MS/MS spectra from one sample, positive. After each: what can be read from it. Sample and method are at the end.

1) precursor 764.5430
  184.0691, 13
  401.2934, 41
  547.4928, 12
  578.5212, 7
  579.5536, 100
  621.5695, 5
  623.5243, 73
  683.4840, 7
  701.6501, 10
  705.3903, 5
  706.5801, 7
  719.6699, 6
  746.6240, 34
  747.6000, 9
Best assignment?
Ion formula probably C40H79NO10P+. tR 2382 s.

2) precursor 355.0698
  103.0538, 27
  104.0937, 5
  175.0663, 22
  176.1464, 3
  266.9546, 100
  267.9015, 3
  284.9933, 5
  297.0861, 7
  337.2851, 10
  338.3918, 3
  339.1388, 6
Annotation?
Reads as siloxane background ion. This scan alone may not settle the call. Confidence 0.93. tR 2373 s.

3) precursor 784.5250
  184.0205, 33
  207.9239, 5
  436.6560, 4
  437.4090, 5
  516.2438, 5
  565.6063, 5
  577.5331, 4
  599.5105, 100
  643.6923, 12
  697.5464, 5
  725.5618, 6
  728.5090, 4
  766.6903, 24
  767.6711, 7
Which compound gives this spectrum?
Ion formula probably C48H70N3O6+. This ion alone may not settle the call. tR 2483 s.

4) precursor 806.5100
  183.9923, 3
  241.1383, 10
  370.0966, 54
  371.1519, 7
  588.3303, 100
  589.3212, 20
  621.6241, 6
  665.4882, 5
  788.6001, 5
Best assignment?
C48H69N3NaO6+; most likely C48H69N3O6 as [M+Na]+. No structure assigned. Likely class: Benzene and substituted derivatives. This scan alone may not settle the call. Confidence 0.75. tR 2495 s.
Possible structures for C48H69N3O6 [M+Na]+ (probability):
- Irganox 3114, CC(C)(C)c1cc(Cn2c(=O)n(Cc3cc(C(C)(C)C)c(O)c(C(C)(C)C)c3)c(=O)n(Cc3cc(C(C)(C)C)c(O)c(C(C)(C)C)c3)c2=O)cc(C(C)(C)C)c1O (30%)
- not listed (70%)
Peaks:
- 371.1519 C25H20N2Na+

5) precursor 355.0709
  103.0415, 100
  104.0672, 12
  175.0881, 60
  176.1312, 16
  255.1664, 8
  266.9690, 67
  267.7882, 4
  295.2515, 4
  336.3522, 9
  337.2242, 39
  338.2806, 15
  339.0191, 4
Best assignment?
Reads as siloxane background ion. This scan alone may not settle the call. Confidence 0.93. tR 2441 s.

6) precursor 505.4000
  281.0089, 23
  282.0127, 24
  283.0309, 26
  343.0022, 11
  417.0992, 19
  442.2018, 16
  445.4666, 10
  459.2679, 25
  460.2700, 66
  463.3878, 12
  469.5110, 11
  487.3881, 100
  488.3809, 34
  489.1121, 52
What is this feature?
Ion formula probably C30H53N2O4+. Some main peaks are unassigned, so the spectrum may be mixed. tR 2424 s.

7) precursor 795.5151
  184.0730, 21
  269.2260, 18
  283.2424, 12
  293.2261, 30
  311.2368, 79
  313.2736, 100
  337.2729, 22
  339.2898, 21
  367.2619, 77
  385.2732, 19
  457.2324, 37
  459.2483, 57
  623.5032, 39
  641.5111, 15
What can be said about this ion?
C44H76O10P+; most likely C44H77O11P as [M+H-H2O]+. No structure assigned. Likely class: Glycerophospholipids. Confidence 0.96. tR 2410 s.
Peaks:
- 184.0730 C9H12O4+•
- 269.2260 C20H29+
- 283.2424 C21H31+
- 293.2261 C22H29+
- 311.2368 C22H31O+
- 313.2736 C19H37O3+
- 337.2729 C21H37O3+
- 339.2898 C21H39O3+

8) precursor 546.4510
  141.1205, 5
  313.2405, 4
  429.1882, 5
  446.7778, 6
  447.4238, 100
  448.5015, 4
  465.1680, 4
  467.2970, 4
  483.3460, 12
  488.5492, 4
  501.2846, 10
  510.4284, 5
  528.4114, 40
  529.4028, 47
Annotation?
Ion formula probably C34H60NO4+. This scan alone may not settle the call. tR 2445 s.

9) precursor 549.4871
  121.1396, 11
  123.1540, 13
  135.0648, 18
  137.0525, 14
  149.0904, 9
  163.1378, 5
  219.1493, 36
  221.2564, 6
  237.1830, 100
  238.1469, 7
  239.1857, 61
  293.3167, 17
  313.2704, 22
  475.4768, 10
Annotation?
The ion is C35H65O4+. This scan alone may not settle the call. tR 2463 s.

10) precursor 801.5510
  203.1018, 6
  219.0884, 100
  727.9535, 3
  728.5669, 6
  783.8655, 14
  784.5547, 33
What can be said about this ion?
C48H73N4O6+; most likely C48H69N3O6 as [M+NH4]+. No structure assigned. This ion alone may not settle the call. Confidence 0.73. tR 2471 s.
Peaks:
- 203.1018 C8H15N2O4+
- 219.0884 C10H11N4O2+

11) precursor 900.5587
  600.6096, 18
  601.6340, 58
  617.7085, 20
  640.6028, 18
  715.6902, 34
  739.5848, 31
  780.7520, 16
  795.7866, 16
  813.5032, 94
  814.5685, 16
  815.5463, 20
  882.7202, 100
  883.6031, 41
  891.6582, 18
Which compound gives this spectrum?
The ion is C47H83NO13P+. This ion alone may not settle the call. tR 2373 s.

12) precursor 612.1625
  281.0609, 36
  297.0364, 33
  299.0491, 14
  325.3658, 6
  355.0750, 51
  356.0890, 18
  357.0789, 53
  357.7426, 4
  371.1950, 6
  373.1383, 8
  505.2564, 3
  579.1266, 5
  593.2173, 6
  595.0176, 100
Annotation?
Reads as siloxane background ion. This scan alone may not settle the call. Confidence 0.93. tR 2395 s.

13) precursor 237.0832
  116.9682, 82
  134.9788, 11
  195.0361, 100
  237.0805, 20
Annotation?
Probably not a sample metabolite as such: calcium adduct ion, CaC8H21O3S+. Confidence 0.93. tR 2378 s.

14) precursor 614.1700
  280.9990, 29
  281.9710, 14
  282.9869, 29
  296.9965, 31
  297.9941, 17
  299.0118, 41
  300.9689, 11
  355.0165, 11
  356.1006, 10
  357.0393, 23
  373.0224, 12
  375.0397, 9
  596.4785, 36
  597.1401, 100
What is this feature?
Reads as siloxane background ion. This scan alone may not settle the call. Confidence 0.93. tR 2457 s.

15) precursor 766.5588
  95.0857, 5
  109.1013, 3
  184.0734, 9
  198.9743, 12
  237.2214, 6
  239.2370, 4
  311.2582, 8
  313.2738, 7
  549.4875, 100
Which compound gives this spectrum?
Ion formula probably C40H81NO10P+. Confidence 0.54. tR 2427 s.
Peaks:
- 95.0857 C7H11+
- 184.0734 C5H15NO4P+
- 237.2214 C16H29O+
- 239.2370 C16H31O+
- 311.2582 C19H35O3+
- 313.2738 C19H37O3+
- 549.4875 C35H65O4+

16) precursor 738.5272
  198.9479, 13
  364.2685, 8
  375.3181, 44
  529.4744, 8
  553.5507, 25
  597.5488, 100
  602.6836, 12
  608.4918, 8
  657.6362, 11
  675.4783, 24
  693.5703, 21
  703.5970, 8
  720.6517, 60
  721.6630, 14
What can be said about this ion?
Ion formula probably C38H77NO10P+. tR 2409 s.

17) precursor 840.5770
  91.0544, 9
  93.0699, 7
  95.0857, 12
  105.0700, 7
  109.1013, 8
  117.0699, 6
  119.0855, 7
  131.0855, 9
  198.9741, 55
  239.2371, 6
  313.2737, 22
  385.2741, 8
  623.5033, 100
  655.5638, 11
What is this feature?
Ion formula probably C46H83NO10P+. Confidence 0.66. tR 2437 s.
Peaks:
- 91.0544 C7H7+
- 93.0699 C7H9+
- 95.0857 C7H11+
- 105.0700 C8H9+
- 109.1013 C8H13+
- 117.0699 C9H9+
- 119.0855 C9H11+
- 131.0855 C10H11+
- 239.2371 C16H31O+
- 313.2737 C19H37O3+
- 385.2741 C25H37O3+
- 655.5638 C43H75O4+

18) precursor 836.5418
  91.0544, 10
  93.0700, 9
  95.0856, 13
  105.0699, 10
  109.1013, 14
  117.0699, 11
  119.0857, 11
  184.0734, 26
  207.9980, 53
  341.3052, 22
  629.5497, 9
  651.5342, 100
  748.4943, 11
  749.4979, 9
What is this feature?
Tentatively the lipid PS 40:6 (C46H78NO10P, [M+H]+). Confidence 0.69. tR 2366 s.
Peaks:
- 91.0544 C7H7+
- 93.0700 C7H9+
- 95.0856 C7H11+
- 105.0699 C8H9+
- 109.1013 C8H13+
- 117.0699 C9H9+
- 119.0857 C9H11+
- 184.0734 C5H15NO4P+
- 341.3052 C21H41O3+
- 629.5497 C41H73O4+
- 748.4943 C42H71NO8P+ (loss of C4H8O2)

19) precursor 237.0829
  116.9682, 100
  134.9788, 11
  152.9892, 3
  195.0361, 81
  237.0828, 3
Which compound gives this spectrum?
Probably not a sample metabolite as such: calcium adduct ion, CaC8H21O3S+. Confidence 0.93. tR 2444 s.

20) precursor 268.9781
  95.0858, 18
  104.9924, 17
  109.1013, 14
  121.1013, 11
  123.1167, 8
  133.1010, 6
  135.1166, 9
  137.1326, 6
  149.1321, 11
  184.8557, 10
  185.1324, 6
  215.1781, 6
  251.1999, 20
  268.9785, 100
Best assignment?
Unknown. tR 2434 s.

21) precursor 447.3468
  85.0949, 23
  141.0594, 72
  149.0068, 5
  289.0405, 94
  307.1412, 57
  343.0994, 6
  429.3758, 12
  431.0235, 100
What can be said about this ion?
Ion formula probably C28H47O4+. This ion alone may not settle the call. Some main peaks are unassigned, so the spectrum may be mixed. tR 2376 s.

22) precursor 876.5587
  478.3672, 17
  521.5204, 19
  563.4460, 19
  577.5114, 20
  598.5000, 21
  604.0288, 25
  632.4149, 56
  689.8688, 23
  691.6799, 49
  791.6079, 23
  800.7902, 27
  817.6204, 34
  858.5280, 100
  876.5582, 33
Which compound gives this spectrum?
Ion formula probably C45H83NO13P+. This ion alone may not settle the call. Confidence 0.71. tR 2451 s.
Peaks:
- 598.5000 C42H64NO+
- 632.4149 C29H63NO11P+
- 858.5280 C45H79O13P+•
- 876.5582 precursor

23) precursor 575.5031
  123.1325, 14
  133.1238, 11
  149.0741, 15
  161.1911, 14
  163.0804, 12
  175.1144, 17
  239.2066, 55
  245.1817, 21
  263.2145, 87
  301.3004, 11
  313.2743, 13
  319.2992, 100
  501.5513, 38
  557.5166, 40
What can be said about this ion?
Ion formula probably C37H67O4+. tR 2426 s.

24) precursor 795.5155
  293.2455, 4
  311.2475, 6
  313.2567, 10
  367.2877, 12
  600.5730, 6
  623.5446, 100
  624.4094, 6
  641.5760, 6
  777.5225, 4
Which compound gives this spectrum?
The ion is C44H76O10P+. This scan alone may not settle the call. tR 2472 s.

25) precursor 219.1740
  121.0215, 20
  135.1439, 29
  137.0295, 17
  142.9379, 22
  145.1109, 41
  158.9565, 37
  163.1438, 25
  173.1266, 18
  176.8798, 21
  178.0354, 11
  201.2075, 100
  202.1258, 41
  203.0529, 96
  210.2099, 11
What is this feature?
Unassigned. tR 2482 s.

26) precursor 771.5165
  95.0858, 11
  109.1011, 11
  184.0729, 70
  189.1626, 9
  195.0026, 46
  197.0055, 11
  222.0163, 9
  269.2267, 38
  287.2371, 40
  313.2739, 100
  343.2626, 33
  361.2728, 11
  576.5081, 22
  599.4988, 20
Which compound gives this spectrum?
By mass alone: 109.1011 C8H13+, 95.0858 C7H11+. tR 2498 s.

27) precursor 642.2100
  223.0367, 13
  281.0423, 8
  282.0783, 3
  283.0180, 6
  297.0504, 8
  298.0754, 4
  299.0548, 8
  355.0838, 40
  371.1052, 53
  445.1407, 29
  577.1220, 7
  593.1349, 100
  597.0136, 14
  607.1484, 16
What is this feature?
Reads as siloxane background ion. This scan alone may not settle the call. Confidence 0.93. tR 2396 s.

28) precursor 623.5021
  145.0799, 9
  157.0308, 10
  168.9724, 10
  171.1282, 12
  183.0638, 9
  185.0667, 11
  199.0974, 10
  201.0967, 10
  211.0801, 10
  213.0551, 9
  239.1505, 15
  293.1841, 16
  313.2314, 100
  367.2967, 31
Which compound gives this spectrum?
The ion is C41H67O4+. This scan alone may not settle the call. Some main peaks are unassigned, so the spectrum may be mixed. tR 2429 s.

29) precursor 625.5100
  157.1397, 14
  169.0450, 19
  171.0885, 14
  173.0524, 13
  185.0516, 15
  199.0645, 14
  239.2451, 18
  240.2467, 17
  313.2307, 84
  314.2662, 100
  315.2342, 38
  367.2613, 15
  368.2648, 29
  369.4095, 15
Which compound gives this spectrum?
No confident match or formula. tR 2418 s.

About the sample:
Source: Mus musculus
Instrument: LTQ Orbitrap Velos
Study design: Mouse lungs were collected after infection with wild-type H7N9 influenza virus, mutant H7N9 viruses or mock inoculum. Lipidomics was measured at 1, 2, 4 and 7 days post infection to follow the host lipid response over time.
Sample: method: lipidomics LC-MS/MS positive mode, LTQ Orbitrap Velos; material: lung; time: 7 days
Title: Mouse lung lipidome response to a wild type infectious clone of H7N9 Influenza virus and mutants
